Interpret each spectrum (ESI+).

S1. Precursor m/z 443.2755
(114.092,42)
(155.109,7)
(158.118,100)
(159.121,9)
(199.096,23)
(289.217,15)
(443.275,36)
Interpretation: Fragments with one fitting formula: 155.109 C9H15O2+. Ranked ion formulas (unconfirmed): C22H39N2O7+ (87% of fragment height). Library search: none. tR 0.8 min.

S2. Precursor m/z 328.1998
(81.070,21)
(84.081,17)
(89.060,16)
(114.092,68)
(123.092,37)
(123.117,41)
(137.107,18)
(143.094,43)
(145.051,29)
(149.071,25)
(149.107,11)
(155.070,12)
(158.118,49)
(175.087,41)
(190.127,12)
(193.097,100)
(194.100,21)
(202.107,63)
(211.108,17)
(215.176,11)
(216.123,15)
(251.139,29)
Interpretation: Fragments with one fitting formula: 89.060 C4H9O2+, 84.081 C5H10N+. No confident formula. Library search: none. tR 2.6 min.

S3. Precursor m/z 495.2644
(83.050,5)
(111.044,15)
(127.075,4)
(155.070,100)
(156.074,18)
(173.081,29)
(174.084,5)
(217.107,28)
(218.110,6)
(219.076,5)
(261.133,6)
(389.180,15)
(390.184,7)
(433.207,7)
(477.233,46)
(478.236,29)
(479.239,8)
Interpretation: C22H40NO11+; most likely C22H36O11 as [M+NH4]+. No structure assigned. Class: Carboxylic acids and derivatives. What was isolated is the M+1 isotope of that ion. (p = 0.90). tR 4.2 min.

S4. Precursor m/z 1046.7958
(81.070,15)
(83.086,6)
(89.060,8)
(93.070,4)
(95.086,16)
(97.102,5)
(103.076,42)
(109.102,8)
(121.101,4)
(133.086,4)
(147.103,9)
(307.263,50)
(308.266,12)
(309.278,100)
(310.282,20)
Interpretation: Fragments with one fitting formula: 89.060 C4H9O2+, 83.086 C6H11+. No confident formula. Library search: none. tR 9.9 min.

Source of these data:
Sample origin: Homo sapiens
Acquired on: Q Exactive
Study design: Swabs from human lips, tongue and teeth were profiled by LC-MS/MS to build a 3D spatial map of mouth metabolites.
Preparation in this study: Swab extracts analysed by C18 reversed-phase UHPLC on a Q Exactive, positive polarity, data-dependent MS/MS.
Material: mouth swab
Method: C18 RP-UHPLC, Q Exactive, positive mode
Project: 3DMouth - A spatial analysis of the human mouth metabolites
